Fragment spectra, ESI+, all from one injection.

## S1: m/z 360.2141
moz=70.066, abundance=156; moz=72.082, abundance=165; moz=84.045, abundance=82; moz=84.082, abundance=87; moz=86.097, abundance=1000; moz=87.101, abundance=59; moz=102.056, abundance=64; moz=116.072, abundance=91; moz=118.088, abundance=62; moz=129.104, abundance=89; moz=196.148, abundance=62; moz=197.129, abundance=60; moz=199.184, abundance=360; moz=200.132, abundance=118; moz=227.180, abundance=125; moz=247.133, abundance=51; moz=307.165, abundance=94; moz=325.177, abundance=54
[M+H]+ of C16H29N3O6; a weak lead is Leu-Leu-Asp, CC(C)CC(N)C(=O)NC(CC(C)C)C(=O)NC(CC(=O)O)C(=O)O or something close to it. Elutes at 1.6 min.
Structure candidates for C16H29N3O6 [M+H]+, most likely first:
  Leu-Leu-Asp, CC(C)CC(N)C(=O)NC(CC(C)C)C(=O)NC(CC(=O)O)C(=O)O 0.30
  Leu-Ile-Asp, CCC(C)C(NC(=O)C(N)CC(C)C)C(=O)NC(CC(=O)O)C(=O)O 0.07
  Ile-Leu-Asp, CCC(C)C(N)C(=O)NC(CC(C)C)C(=O)NC(CC(=O)O)C(=O)O 0.05
  Ile-Ile-Asp, CCC(C)C(N)C(=O)NC(C(=O)NC(CC(=O)O)C(=O)O)C(C)CC 0.05
  other 0.53
Peak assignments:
  m/z 70.066 C4H8N+
  m/z 72.082 C4H10N+
  m/z 84.045 C4H6NO+
  m/z 84.082 C5H10N+
  m/z 86.097 C5H12N+
  m/z 197.129 C10H17N2O2+
  m/z 200.132 C13H16N2+•
  m/z 247.133 C15H19O3+
  m/z 307.165 C16H23N2O4+ (loss of 2 H2O + NH3)
  m/z 325.177 C16H25N2O5+ (loss of H2O + NH3)

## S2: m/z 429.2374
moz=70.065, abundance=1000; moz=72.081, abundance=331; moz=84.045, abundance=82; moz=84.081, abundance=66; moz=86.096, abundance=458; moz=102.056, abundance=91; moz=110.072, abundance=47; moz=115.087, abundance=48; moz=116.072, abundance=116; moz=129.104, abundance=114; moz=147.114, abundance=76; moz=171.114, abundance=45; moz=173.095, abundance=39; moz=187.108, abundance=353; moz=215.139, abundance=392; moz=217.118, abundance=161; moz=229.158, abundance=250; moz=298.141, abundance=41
Best ion formula, uncertain: C19H33N4O7+. This scan alone may not settle the call. Elutes at 1.5 min.
Peak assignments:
  m/z 70.065 C4H8N+
  m/z 72.081 C4H10N+
  m/z 84.045 C4H6NO+
  m/z 84.081 C5H10N+
  m/z 86.096 C5H12N+
  m/z 115.087 C5H11N2O+
  m/z 147.114 C6H15N2O2+
  m/z 171.114 C8H15N2O2+
  m/z 187.108 C8H15N2O3+
  m/z 215.139 C10H19N2O3+
  m/z 217.118 C9H17N2O4+
  m/z 229.158 C16H21O+
  m/z 298.141 C13H20N3O5+

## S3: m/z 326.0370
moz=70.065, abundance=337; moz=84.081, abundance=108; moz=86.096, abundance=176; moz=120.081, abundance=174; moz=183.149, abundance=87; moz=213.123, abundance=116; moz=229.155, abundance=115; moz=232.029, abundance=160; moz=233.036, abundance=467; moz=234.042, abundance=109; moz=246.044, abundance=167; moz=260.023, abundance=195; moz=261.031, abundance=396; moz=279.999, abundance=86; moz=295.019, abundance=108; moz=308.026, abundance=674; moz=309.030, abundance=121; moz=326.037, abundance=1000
Likely Urothion, CSc1c(C(O)CO)sc2nc3nc(N)[nH]c(=O)c3nc12 (C11H11N5O3S2, [M+H]+). Likely class: Pteridines and derivatives. Elutes at 1.6 min.
Structure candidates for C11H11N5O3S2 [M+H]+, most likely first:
  Urothion, CSc1c(C(O)CO)sc2nc3nc(N)[nH]c(=O)c3nc12 0.76
  other 0.24
Peak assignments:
  m/z 70.065 C4H8N+
  m/z 120.081 C8H10N+
  m/z 232.029 C9H6N5OS+ (loss of C2H6O2S)
  m/z 233.036 C9H7N5OS+•
  m/z 246.044 C10H8N5OS+ (loss of CH4O2S)
  m/z 260.023 C10H6N5O2S+ (loss of CH6OS)
  m/z 261.031 C10H7N5O2S+•
  m/z 295.019 C10H9N5O2S2+•
  m/z 308.026 C11H10N5O2S2+ (loss of H2O)
  m/z 326.037 precursor

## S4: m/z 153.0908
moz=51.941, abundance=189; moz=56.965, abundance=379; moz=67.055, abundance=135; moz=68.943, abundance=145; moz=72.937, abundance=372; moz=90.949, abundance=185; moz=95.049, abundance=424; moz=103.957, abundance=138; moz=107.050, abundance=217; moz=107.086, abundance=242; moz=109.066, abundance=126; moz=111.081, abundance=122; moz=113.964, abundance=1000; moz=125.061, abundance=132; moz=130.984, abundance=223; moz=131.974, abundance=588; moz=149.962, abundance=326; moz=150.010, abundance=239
The ion is C9H13O2+. Much of the strong signal is not assigned to this ion. Elutes at 1.5 min.

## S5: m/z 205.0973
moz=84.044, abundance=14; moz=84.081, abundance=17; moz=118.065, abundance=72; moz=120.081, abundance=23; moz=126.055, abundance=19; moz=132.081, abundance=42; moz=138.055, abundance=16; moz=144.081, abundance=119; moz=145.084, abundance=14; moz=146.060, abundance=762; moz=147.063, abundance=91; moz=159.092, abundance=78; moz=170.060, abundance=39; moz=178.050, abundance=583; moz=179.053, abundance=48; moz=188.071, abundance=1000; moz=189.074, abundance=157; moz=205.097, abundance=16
Likely Tryptophan, NC(Cc1c[nH]c2ccccc12)C(=O)O (C11H12N2O2, [M+H]+). Likely class: Indoles and derivatives. Elutes at 1.5 min.
Structure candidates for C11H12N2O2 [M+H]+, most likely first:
  Tryptophan, NC(Cc1c[nH]c2ccccc12)C(=O)O 0.88
  other 0.12
Peak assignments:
  m/z 118.065 C8H8N+ (*c1c[nH]c2ccccc12)
  m/z 132.081 C9H10N+ (*Cc1c[nH]c2ccccc12)
  m/z 144.081 C10H10N+ (loss of CH3NO2)
  m/z 146.060 C9H8NO+ (loss of C2H5NO)
  m/z 159.092 C10H11N2+ tryptophan immonium
  m/z 188.071 C11H10NO2+ (loss of NH3)
  m/z 205.097 precursor

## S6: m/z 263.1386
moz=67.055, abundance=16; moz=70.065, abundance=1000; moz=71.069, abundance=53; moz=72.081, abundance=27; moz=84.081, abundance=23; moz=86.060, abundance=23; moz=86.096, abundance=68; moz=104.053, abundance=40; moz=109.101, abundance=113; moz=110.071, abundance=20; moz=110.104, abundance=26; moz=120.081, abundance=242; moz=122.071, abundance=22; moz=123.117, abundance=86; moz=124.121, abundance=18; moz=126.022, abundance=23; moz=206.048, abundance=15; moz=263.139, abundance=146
[M+H]+ of C14H18N2O3; probably Prolylyphenylalanine, O=C(O)C(Cc1ccccc1)NC(=O)C1CCCN1 or a near isomer. Elutes at 1.5 min.
Structure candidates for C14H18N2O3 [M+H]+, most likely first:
  Prolylyphenylalanine, O=C(O)C(Cc1ccccc1)NC(=O)C1CCCN1 0.73
  other 0.27
Peak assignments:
  m/z 70.065 C4H8N+
  m/z 86.096 C5H12N+
  m/z 109.101 C8H13+
  m/z 120.081 C8H10N+
  m/z 123.117 C9H15+
  m/z 263.139 precursor

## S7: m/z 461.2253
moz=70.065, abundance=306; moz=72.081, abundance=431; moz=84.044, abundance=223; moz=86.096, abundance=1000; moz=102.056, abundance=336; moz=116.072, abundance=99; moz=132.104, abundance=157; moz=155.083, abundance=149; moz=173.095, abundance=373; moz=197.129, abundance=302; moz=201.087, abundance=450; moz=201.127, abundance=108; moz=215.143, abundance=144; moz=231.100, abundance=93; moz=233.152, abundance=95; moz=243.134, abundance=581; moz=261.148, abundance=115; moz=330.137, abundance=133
C19H33N4O9+; most likely C19H32N4O9 as [M+H]+. No structure assigned. This scan alone may not settle the call. Elutes at 1.5 min.
Peak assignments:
  m/z 70.065 C4H8N+
  m/z 72.081 C4H10N+
  m/z 84.044 C4H6NO+
  m/z 86.096 C5H12N+
  m/z 102.056 C4H8NO2+
  m/z 116.072 C5H10NO2+
  m/z 173.095 C10H11N3+•
  m/z 197.129 C10H17N2O2+
  m/z 201.087 C8H13N2O4+
  m/z 201.127 C14H17O+
  m/z 215.143 C15H19O+
  m/z 243.134 C11H19N2O4+
  m/z 261.148 C16H21O3+

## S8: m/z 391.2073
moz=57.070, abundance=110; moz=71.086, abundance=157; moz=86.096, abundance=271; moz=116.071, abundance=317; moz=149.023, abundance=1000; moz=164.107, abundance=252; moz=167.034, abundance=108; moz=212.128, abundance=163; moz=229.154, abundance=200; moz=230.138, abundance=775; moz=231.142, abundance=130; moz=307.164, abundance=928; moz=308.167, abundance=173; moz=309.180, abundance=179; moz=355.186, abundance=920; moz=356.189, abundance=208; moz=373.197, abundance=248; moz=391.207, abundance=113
C17H31N2O8+; most likely C17H30N2O8 as [M+H]+. No structure assigned. Likely class: Carboxylic acids and derivatives. This scan alone may not settle the call. Elutes at 1.5 min.
Structure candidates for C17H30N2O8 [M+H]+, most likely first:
  CC(C)CC(NCC(=O)C(O)C(O)C(O)CO)C(=O)N1CCCC1C(=O)O (in silico) 0.13
  other 0.87
Peak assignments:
  m/z 57.070 C4H9+
  m/z 71.086 C5H11+
  m/z 86.096 C5H12N+
  m/z 116.071 C5H10NO2+
  m/z 149.023 C8H5O3+
  m/z 164.107 C10H14NO+
  m/z 167.034 C8H7O4+
  m/z 212.128 C11H18NO3+
  m/z 229.154 C11H21N2O3+
  m/z 230.138 C11H20NO4+
  m/z 307.164 C16H23N2O4+ (loss of CH8O4)
  m/z 309.180 C16H25N2O4+ (loss of CH6O4)
  m/z 355.186 C17H27N2O6+ (loss of 2 H2O)
  m/z 373.197 C17H29N2O7+ (loss of H2O)
  m/z 391.207 precursor

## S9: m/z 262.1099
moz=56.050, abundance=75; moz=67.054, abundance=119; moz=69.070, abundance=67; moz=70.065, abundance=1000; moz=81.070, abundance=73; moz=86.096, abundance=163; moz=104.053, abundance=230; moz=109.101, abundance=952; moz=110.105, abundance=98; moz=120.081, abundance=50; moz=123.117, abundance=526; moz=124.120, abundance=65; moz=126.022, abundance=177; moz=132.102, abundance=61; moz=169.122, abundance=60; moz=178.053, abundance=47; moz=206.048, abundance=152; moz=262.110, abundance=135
Best ion formula, uncertain: C11H20NO4S+. Elutes at 1.5 min.
Peak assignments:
  m/z 56.050 C3H6N+
  m/z 67.054 C5H7+
  m/z 69.070 C5H9+
  m/z 70.065 C4H8N+
  m/z 81.070 C6H9+
  m/z 86.096 C5H12N+
  m/z 104.053 C4H10NS+
  m/z 109.101 C8H13+
  m/z 120.081 C8H10N+
  m/z 123.117 C9H15+
  m/z 126.022 C2H8NO3S+
  m/z 132.102 C6H14NO2+
  m/z 169.122 C10H17O2+ (loss of CH3NO2S)
  m/z 178.053 C6H12NO3S+ (loss of C5H8O)
  m/z 206.048 C7H12NO4S+ (loss of C4H8)
  m/z 262.110 precursor

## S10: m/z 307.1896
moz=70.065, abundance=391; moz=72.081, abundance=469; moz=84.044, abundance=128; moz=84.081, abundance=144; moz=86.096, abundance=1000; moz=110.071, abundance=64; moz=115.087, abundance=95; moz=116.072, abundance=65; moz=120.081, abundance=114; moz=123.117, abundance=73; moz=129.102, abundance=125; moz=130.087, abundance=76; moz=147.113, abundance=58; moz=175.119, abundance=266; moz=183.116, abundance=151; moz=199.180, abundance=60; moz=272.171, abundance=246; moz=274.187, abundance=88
Low-mass fragments fit 130.087 C6H12NO2+, 123.117 C9H15+, 120.081 C8H10N+, 115.087 C5H11N2O+, 86.096 C5H12N+, 84.081 C5H10N+, 84.044 C4H6NO+, 72.081 C4H10N+, 70.065 C4H8N+. Commonly read as 86.096 (leucine or isoleucine immonium), 70.065 (proline immonium), though other structures fit. Formula: undetermined. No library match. Elutes at 1.6 min.

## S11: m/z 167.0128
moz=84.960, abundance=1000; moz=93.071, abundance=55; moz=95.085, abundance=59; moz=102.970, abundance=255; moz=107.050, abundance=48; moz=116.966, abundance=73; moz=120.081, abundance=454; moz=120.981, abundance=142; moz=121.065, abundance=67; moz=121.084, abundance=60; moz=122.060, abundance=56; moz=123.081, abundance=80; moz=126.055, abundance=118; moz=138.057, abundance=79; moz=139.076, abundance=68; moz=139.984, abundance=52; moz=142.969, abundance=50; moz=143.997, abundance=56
Likely calcium adduct ion: CaC5H7N2O2+. This scan alone may not settle the call. Elutes at 1.6 min.

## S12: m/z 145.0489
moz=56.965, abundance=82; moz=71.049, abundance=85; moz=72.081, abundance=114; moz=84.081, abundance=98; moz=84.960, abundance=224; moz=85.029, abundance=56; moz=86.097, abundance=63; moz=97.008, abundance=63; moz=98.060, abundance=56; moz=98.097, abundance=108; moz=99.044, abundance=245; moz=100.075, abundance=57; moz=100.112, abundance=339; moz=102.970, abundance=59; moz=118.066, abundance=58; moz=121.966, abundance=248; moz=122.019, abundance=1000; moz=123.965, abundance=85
The ion is C6H9O4+. Much of the strong signal is not assigned to this ion. Elutes at 1.6 min.

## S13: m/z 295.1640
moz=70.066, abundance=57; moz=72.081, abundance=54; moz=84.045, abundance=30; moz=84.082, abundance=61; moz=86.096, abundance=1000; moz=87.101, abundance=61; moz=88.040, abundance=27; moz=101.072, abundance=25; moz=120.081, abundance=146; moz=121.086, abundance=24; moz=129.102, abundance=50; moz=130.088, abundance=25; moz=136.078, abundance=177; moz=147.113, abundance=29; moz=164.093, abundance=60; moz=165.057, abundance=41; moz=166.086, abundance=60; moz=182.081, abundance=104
[M+H]+ of C15H22N2O4; probably H-Leu-Tyr-OH, CC(C)CC(N)C(=O)NC(Cc1ccc(O)cc1)C(=O)O or a near isomer. Elutes at 1.4 min.
Structure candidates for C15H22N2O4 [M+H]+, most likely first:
  Ile-Tyr, CCC(C)C(N)C(=O)NC(Cc1ccc(O)cc1)C(=O)O 0.27
  H-Leu-Tyr-OH, CC(C)CC(N)C(=O)NC(Cc1ccc(O)cc1)C(=O)O 0.11
  other 0.62
Peak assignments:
  m/z 70.066 C4H8N+
  m/z 72.081 C4H10N+
  m/z 84.082 C5H10N+
  m/z 86.096 C5H12N+
  m/z 120.081 C8H10N+
  m/z 129.102 C6H13N2O+
  m/z 166.086 C9H12NO2+
  m/z 182.081 C9H12NO3+

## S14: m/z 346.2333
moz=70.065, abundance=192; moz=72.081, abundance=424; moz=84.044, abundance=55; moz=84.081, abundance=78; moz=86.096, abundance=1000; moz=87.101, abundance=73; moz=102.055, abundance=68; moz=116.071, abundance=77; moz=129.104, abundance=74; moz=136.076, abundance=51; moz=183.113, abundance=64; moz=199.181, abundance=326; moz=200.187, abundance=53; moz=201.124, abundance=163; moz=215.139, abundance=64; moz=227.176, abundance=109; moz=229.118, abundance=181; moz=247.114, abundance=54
[M+H]+ of C16H31N3O5; a weak lead is Leu-Thr-Ile, CCC(C)C(NC(=O)C(NC(=O)C(N)CC(C)C)C(C)O)C(=O)O or something close to it. Likely class: Polypeptides. Elutes at 1.5 min.
Peak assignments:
  m/z 70.065 C4H8N+
  m/z 72.081 C4H10N+
  m/z 84.044 C4H6NO+
  m/z 84.081 C5H10N+
  m/z 86.096 C5H12N+
  m/z 102.055 C4H8NO2+
  m/z 116.071 C5H10NO2+
  m/z 136.076 C8H10NO+
  m/z 183.113 C9H15N2O2+
  m/z 199.181 C11H23N2O+
  m/z 201.124 C9H17N2O3+
  m/z 215.139 C10H19N2O3+
  m/z 227.176 C12H23N2O2+
  m/z 229.118 C10H17N2O4+

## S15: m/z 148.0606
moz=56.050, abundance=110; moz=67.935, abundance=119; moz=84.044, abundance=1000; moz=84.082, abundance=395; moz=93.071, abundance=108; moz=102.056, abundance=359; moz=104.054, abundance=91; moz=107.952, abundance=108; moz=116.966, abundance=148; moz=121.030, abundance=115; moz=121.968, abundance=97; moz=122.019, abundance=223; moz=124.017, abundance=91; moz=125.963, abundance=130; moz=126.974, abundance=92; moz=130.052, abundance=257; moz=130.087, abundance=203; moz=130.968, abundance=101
The ion is C5H10NO4+. This scan alone may not settle the call. Elutes at 1.5 min.

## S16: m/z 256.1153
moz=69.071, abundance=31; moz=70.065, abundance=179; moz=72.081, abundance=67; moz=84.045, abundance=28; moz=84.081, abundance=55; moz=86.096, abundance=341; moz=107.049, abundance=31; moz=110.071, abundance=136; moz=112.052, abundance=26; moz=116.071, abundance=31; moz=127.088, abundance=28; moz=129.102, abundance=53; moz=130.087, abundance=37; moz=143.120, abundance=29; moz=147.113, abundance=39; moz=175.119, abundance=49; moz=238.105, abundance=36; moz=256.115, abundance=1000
Tentatively Hopantenic acid, CC(C)(CO)C(O)C(=O)NCCCC(=O)O (C10H19NO5, [M+Na]+). Elutes at 1.6 min.
Structure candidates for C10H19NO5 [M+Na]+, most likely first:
  Hopantenic acid, CC(C)(CO)C(O)C(=O)NCCCC(=O)O 0.65
  other 0.35
Peak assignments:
  m/z 69.071 C5H9+
  m/z 70.065 C4H8N+
  m/z 72.081 C4H10N+
  m/z 84.045 C4H6NO+
  m/z 84.081 C5H10N+
  m/z 86.096 C5H12N+
  m/z 107.049 C7H7O+
  m/z 116.071 C5H10NO2+
  m/z 130.087 C6H12NO2+
  m/z 238.105 C10H17NNaO4+ (loss of H2O)
  m/z 256.115 precursor

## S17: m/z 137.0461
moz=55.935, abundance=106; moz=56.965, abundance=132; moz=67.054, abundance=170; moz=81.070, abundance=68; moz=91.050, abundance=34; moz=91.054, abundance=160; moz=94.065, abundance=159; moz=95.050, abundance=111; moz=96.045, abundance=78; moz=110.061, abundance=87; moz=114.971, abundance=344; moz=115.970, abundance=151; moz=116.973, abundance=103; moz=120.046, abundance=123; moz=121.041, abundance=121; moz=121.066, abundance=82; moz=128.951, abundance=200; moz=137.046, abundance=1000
C5H5N4O+; most likely C5H4N4O as [M+H]+. No structure assigned. Much of the strong signal is not assigned to this ion. Elutes at 1.4 min.

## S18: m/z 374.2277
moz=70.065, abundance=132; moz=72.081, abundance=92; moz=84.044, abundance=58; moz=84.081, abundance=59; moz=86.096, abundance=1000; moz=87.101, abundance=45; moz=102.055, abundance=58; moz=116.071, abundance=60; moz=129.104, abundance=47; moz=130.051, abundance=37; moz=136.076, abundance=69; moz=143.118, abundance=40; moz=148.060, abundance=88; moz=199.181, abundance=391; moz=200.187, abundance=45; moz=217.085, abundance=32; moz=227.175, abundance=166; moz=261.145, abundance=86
[M+H]+ of C17H31N3O6; a weak lead is Ile-Ile-Glu, CCC(C)C(N)C(=O)NC(C(=O)NC(CCC(=O)O)C(=O)O)C(C)CC or something close to it. Elutes at 1.5 min.
Structure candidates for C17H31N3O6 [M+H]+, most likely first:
  Ile-Ile-Glu, CCC(C)C(N)C(=O)NC(C(=O)NC(CCC(=O)O)C(=O)O)C(C)CC 0.16
  Leu-Leu-Glu, CC(C)CC(N)C(=O)NC(CC(C)C)C(=O)NC(CCC(=O)O)C(=O)O 0.10
  Ile-Leu-Glu, CCC(C)C(N)C(=O)NC(CC(C)C)C(=O)NC(CCC(=O)O)C(=O)O 0.07
  Leu-Ile-Glu, CCC(C)C(NC(=O)C(N)CC(C)C)C(=O)NC(CCC(=O)O)C(=O)O 0.05
  other 0.62
Peak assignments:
  m/z 70.065 C4H8N+
  m/z 72.081 C4H10N+
  m/z 84.044 C4H6NO+
  m/z 84.081 C5H10N+
  m/z 86.096 C5H12N+
  m/z 102.055 C4H8NO2+
  m/z 116.071 C5H10NO2+
  m/z 136.076 C8H10NO+
  m/z 148.060 C5H10NO4+
  m/z 199.181 C11H23N2O+
  m/z 227.175 C12H23N2O2+
  m/z 261.145 C11H21N2O5+

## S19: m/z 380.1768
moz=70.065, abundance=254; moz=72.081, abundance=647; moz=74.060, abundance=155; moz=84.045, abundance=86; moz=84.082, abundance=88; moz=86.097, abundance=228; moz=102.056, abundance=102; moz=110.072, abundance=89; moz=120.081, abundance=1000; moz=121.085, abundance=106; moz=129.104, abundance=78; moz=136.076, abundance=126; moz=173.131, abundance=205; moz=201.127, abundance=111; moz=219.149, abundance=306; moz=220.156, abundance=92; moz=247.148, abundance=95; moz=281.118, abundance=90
Low-mass fragments fit 120.081 C8H10N+, 102.056 C4H8NO2+, 86.097 C5H12N+, 84.082 C5H10N+, 84.045 C4H6NO+, 74.060 C3H8NO+, 72.081 C4H10N+, 70.065 C4H8N+. Commonly read as 120.081 (phenylalanine immonium), 86.097 (leucine or isoleucine immonium), 70.065 (proline immonium), though other structures fit. Formula: undetermined. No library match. Elutes at 1.5 min.

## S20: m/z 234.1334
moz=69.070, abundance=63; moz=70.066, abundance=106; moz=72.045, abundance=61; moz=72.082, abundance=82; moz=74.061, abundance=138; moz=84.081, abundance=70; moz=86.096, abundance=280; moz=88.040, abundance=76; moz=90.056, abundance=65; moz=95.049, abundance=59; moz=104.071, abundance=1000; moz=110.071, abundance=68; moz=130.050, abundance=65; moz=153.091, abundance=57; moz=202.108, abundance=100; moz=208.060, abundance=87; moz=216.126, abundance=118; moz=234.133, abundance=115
Tentatively Methyl pantothenate, COC(=O)CCNC(=O)C(O)C(C)(C)CO (C10H19NO5, [M+H]+). Likely class: Carboxylic acids and derivatives. Elutes at 1.5 min.
Structure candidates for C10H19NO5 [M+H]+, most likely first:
  Methyl pantothenate, COC(=O)CCNC(=O)C(O)C(C)(C)CO 0.55
  CC(CC(=O)O)NC(=O)C(O)C(C)(C)CO 0.03
  other 0.42
Peak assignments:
  m/z 69.070 C5H9+
  m/z 70.066 C4H8N+
  m/z 72.045 C3H6NO+
  m/z 72.082 C4H10N+
  m/z 74.061 C3H8NO+
  m/z 84.081 C5H10N+
  m/z 86.096 C5H12N+
  m/z 88.040 C3H6NO2+
  m/z 90.056 C3H8NO2+
  m/z 95.049 C6H7O+
  m/z 104.071 C4H10NO2+
  m/z 130.050 C5H8NO3+
  m/z 153.091 C9H13O2+ (loss of CH7NO3)
  m/z 202.108 C9H16NO4+ (loss of CH4O)
  m/z 234.133 precursor

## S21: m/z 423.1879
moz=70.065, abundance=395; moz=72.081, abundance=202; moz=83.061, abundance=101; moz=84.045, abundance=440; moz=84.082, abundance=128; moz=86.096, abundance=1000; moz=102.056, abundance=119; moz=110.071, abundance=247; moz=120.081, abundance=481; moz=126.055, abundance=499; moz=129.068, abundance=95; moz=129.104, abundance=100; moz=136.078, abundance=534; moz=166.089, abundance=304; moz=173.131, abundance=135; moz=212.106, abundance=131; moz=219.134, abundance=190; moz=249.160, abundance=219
C19H27N4O7+; most likely C19H26N4O7 as [M+H]+. No structure assigned. Elutes at 1.6 min.
Structure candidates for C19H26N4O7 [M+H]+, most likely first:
  Gln-Glu-Phe, NC(=O)CCC(N)C(=O)NC(CCC(=O)O)C(=O)NC(Cc1ccccc1)C(=O)O 0.27
  Glu-Gln-Phe, NC(=O)CCC(NC(=O)C(N)CCC(=O)O)C(=O)NC(Cc1ccccc1)C(=O)O 0.10
  other 0.63
Peak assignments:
  m/z 70.065 C4H8N+
  m/z 72.081 C4H10N+
  m/z 83.061 C4H7N2+
  m/z 84.045 C4H6NO+
  m/z 84.082 C5H10N+
  m/z 86.096 C5H12N+
  m/z 102.056 C4H8NO2+
  m/z 110.071 C5H8N3+
  m/z 120.081 C8H10N+
  m/z 126.055 C6H8NO2+
  m/z 212.106 C14H14NO+
  m/z 219.134 C9H19N2O4+
  m/z 249.160 C14H21N2O2+

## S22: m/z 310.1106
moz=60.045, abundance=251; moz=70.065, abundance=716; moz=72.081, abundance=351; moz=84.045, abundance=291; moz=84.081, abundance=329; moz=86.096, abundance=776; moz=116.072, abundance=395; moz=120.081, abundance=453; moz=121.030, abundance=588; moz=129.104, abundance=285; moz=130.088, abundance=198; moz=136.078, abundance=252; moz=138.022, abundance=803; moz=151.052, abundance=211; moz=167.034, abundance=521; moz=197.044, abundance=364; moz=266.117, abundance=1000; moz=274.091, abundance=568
Best ion formula, uncertain: C11H20NO9+. This scan alone may not settle the call. Elutes at 1.4 min.
Peak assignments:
  m/z 60.045 C2H6NO+
  m/z 70.065 C4H8N+
  m/z 72.081 C4H10N+
  m/z 84.045 C4H6NO+
  m/z 84.081 C5H10N+
  m/z 86.096 C5H12N+
  m/z 120.081 C8H10N+
  m/z 167.034 C8H7O4+
  m/z 197.044 C9H9O5+
  m/z 274.091 C11H16NO7+ (loss of 2 H2O)

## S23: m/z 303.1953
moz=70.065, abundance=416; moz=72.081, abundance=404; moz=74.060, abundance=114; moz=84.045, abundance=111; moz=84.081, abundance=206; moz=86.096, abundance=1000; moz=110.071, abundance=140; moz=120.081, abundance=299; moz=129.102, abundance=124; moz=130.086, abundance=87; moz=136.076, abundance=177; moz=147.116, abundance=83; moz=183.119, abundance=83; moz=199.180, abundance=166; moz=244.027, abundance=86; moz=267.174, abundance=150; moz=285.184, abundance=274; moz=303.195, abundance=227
Losses from the precursor: H2O to 285.184, 2 H2O to 267.174. Low-mass fragments fit 147.116 C11H15+, 86.096 C5H12N+, 84.081 C5H10N+, 84.045 C4H6NO+, 74.060 C3H8NO+, 72.081 C4H10N+, 70.065 C4H8N+. Commonly read as 86.096 (leucine or isoleucine immonium), 84.081 (lysine or pipecolate immonium), 70.065 (proline immonium), though other structures fit. Formula: undetermined. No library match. Elutes at 1.6 min.

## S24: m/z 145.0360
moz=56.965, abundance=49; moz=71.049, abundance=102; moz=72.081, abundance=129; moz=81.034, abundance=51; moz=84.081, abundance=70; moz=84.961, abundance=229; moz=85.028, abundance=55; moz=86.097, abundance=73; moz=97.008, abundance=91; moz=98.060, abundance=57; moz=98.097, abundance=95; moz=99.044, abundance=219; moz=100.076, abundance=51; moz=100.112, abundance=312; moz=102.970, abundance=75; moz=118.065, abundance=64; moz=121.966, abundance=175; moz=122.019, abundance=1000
Low-mass fragments fit 85.028 C4H5O2+. Formula: undetermined. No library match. Elutes at 1.5 min.

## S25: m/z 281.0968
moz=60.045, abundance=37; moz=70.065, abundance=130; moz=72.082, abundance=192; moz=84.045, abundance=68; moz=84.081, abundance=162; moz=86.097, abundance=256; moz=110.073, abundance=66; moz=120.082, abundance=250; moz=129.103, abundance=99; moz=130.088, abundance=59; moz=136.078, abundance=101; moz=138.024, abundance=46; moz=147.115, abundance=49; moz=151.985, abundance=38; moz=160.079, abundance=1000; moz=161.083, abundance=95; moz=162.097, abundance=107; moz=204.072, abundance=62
Best ion formula, uncertain: C10H21N2O3S2+. Elutes at 1.5 min.
Peak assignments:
  m/z 70.065 C4H8N+
  m/z 72.082 C4H10N+
  m/z 84.045 C4H6NO+
  m/z 84.081 C5H10N+
  m/z 86.097 C5H12N+
  m/z 129.103 C6H13N2O+
  m/z 160.079 C7H14NOS+

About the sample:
Species: Mus musculus
Instrument: Q-Exactive
Preparation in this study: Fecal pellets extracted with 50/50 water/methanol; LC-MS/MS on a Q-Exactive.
This injection: genotype: LDLR knockout; dose: 8 weeks; cage: 1; setting: In chamber; time: collection 7; treatment: intermittent hypoxia (IHH); material: feces; extract: 50/50 water/methanol; latitude and longitude as deposited: 32.84 N, 117.26 W; medium: high-fat diet
Dataset: Mouse Fecal Metabolites
